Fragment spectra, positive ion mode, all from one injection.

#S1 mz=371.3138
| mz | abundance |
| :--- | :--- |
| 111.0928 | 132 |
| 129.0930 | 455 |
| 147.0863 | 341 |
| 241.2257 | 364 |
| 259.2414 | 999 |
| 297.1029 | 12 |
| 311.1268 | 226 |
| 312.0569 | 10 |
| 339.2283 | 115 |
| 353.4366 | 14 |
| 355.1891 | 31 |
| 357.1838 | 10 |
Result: Best ion formula, uncertain: C22H43O4+. This scan alone may not settle the call. Much of the strong signal is not assigned to this ion. It comes off at 711 s.

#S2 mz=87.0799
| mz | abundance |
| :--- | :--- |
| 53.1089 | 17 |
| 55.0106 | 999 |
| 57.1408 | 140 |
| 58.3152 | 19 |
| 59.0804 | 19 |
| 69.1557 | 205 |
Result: Best ion formula, uncertain: C5H11O+. This scan alone may not settle the call. Much of the strong signal is not assigned to this ion. It comes off at 712 s.

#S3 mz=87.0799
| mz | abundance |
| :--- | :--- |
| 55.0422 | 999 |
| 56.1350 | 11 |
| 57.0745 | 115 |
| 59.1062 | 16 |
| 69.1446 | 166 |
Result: Composition C5H11O+; not identified further. This scan alone may not settle the call. Much of the strong signal is not assigned to this ion. It comes off at 712 s.

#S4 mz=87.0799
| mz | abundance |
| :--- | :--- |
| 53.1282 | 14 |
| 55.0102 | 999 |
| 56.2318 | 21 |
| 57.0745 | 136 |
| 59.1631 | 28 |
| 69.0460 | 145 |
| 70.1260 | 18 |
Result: Composition C5H11O+; not identified further. This scan alone may not settle the call. Much of the strong signal is not assigned to this ion. It comes off at 716 s.

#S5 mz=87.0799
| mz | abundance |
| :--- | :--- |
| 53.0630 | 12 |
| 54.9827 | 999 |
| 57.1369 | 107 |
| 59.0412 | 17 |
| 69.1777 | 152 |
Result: Best ion formula, uncertain: C5H11O+. This scan alone may not settle the call. Much of the strong signal is not assigned to this ion. It comes off at 719 s.

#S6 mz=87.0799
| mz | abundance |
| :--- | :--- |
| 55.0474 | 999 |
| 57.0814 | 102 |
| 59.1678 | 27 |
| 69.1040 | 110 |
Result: Best ion formula, uncertain: C5H11O+. This scan alone may not settle the call. Much of the strong signal is not assigned to this ion. It comes off at 722 s.

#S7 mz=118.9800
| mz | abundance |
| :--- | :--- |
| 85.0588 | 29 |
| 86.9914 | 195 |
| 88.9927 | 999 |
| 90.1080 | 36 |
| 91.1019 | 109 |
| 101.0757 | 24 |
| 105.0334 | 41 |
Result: Reads as inorganic or metal-containing ion. This scan alone may not settle the call. (p = 0.78). It comes off at 723 s.

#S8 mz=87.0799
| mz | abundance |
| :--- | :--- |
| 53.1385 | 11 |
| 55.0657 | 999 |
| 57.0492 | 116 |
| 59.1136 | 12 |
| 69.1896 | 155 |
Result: Best ion formula, uncertain: C5H11O+. This scan alone may not settle the call. Much of the strong signal is not assigned to this ion. It comes off at 724 s.

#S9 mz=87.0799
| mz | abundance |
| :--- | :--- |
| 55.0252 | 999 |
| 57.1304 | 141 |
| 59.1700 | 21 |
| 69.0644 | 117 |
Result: Best ion formula, uncertain: C5H11O+. This scan alone may not settle the call. Much of the strong signal is not assigned to this ion. It comes off at 728 s.

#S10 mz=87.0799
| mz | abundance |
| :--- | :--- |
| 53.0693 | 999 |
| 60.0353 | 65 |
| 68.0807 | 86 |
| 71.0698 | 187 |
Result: Best ion formula, uncertain: C5H11O+. This scan alone may not settle the call. Much of the strong signal is not assigned to this ion. It comes off at 729 s.

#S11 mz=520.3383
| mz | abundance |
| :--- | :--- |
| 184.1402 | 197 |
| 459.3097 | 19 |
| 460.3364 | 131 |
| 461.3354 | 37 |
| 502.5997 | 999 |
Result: Best ion formula, uncertain: C26H51NO7P+. This scan alone may not settle the call. Much of the strong signal is not assigned to this ion. It comes off at 738 s.

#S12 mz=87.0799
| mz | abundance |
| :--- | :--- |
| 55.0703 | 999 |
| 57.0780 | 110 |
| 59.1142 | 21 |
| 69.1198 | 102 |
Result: Best ion formula, uncertain: C5H11O+. This scan alone may not settle the call. Much of the strong signal is not assigned to this ion. It comes off at 739 s.

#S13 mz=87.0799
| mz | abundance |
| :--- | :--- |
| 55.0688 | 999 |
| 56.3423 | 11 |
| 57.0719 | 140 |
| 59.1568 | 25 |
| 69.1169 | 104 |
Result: Composition C5H11O+; not identified further. This scan alone may not settle the call. Much of the strong signal is not assigned to this ion. It comes off at 741 s.

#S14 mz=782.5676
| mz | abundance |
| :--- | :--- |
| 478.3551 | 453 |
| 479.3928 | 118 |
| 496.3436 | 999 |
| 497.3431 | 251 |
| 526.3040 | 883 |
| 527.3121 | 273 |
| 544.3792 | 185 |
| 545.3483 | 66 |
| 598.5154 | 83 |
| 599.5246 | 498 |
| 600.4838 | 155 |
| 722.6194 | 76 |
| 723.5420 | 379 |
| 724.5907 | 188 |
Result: Fragments: 527.3121 C28H48O7P+, 496.3436 C24H51NO7P+, 478.3551 C28H48NO5+. Probably PC 36:4, C44H80NO8P, as [M+H]+. (p = 0.74). It comes off at 776 s.

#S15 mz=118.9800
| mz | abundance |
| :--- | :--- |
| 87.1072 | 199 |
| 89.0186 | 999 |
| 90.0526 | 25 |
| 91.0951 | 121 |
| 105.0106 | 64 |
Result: Reads as inorganic or metal-containing ion. This scan alone may not settle the call. (p = 0.78). It comes off at 778 s.

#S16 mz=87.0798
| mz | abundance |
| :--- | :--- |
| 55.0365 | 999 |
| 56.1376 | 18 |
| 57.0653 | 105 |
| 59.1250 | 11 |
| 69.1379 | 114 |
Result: Composition C5H11O+; not identified further. This scan alone may not settle the call. Much of the strong signal is not assigned to this ion. It comes off at 791 s.

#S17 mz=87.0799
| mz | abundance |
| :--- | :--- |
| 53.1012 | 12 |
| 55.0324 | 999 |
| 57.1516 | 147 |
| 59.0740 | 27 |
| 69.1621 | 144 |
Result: Composition C5H11O+; not identified further. This scan alone may not settle the call. Much of the strong signal is not assigned to this ion. It comes off at 794 s.

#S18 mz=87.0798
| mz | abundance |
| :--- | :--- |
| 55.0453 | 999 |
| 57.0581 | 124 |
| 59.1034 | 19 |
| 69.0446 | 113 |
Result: Composition C5H11O+; not identified further. This scan alone may not settle the call. Much of the strong signal is not assigned to this ion. It comes off at 798 s.

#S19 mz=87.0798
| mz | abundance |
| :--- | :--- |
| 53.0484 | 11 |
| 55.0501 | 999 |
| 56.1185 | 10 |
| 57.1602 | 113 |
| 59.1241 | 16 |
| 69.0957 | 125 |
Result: Best ion formula, uncertain: C5H11O+. This scan alone may not settle the call. Much of the strong signal is not assigned to this ion. It comes off at 799 s.

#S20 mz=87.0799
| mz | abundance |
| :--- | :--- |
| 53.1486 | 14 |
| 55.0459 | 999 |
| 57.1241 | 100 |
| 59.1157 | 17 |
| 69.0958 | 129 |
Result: Best ion formula, uncertain: C5H11O+. This scan alone may not settle the call. Much of the strong signal is not assigned to this ion. It comes off at 800 s.

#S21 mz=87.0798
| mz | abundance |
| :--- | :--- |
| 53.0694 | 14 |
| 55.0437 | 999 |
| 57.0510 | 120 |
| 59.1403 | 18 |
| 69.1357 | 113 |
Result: Best ion formula, uncertain: C5H11O+. This scan alone may not settle the call. Much of the strong signal is not assigned to this ion. It comes off at 801 s.

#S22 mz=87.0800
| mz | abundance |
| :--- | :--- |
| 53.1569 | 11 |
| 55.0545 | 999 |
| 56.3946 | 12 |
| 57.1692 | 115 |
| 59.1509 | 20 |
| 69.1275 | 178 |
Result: Losses from the precursor: CH4O to 55.0545. Ion C5H11O+, likely [M+H]+ of C5H10O; structure open. This scan alone may not settle the call. (p = 0.92). It comes off at 802 s.
Chance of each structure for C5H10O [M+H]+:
  Isovaleraldehyde, CC(C)CC=O 0.16
  2-methylbutanal, CCC(C)C=O 0.08
  2-methyl-3-buten-2-ol, C=CC(C)(C)O 0.05
  2-penten-1-ol, CCC=CCO 0.03
  none of these 0.68

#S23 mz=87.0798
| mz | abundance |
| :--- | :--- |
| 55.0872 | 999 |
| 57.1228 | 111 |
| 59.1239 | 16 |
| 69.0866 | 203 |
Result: Best ion formula, uncertain: C5H11O+. This scan alone may not settle the call. Much of the strong signal is not assigned to this ion. It comes off at 803 s.

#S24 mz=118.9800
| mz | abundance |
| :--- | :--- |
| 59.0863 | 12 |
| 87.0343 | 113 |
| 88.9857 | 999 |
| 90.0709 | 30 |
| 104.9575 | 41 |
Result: Reads as inorganic or metal-containing ion. This scan alone may not settle the call. (p = 0.78). It comes off at 804 s.

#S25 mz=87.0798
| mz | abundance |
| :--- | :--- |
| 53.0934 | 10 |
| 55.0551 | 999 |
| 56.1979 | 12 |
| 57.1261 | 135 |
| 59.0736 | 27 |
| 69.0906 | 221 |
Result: Best ion formula, uncertain: C5H11O+. This scan alone may not settle the call. (p = 0.81). It comes off at 804 s.
Chance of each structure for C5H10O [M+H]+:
  3-Pentanone, CCC(=O)CC 0.18
  2-methylbutanal, CCC(C)C=O 0.04
  Methyl isopropyl ketone, CC(=O)C(C)C 0.03
  none of these 0.75

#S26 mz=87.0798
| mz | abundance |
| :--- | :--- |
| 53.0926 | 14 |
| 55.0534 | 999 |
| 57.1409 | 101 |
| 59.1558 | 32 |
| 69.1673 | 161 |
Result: Losses from the precursor: CH4O to 55.0534. Ion C5H11O+, likely [M+H]+ of C5H10O; structure open. This scan alone may not settle the call. (p = 0.93). It comes off at 805 s.
Chance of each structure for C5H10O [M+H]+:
  Pentanal, CCCCC=O 0.06
  2-Pentanone, CCCC(C)=O 0.05
  Isovaleraldehyde, CC(C)CC=O 0.04
  none of these 0.85

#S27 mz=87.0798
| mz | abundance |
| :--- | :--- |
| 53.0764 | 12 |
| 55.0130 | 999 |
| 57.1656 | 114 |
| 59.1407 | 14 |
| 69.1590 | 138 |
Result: Best ion formula, uncertain: C5H11O+. This scan alone may not settle the call. Much of the strong signal is not assigned to this ion. It comes off at 806 s.

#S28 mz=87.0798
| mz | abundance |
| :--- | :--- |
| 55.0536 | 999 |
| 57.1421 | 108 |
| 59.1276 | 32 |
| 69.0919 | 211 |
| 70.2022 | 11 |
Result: Losses from the precursor: CH4O to 55.0536. Best ion formula, uncertain: C5H11O+. This scan alone may not settle the call. (p = 0.84). It comes off at 807 s.
Chance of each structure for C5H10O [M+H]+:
  3-Pentanone, CCC(=O)CC 0.18
  2-methylbutanal, CCC(C)C=O 0.04
  Methyl isopropyl ketone, CC(=O)C(C)C 0.03
  none of these 0.75

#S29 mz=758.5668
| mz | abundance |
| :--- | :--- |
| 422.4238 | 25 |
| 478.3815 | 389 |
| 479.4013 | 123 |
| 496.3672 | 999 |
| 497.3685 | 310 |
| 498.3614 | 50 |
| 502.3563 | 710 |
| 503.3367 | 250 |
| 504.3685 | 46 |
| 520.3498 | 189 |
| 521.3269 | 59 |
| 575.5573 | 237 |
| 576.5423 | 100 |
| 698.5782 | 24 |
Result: Best ion formula, uncertain: C42H81NO8P+. This scan alone may not settle the call. (p = 0.55). It comes off at 808 s.

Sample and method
Source: Homo sapiens
Acquired on: LTQ Orbitrap Velos (Thermo Scientific)
Preparation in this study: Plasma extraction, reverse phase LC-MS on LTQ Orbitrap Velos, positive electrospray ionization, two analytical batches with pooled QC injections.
Sample: material: maternal plasma
Study: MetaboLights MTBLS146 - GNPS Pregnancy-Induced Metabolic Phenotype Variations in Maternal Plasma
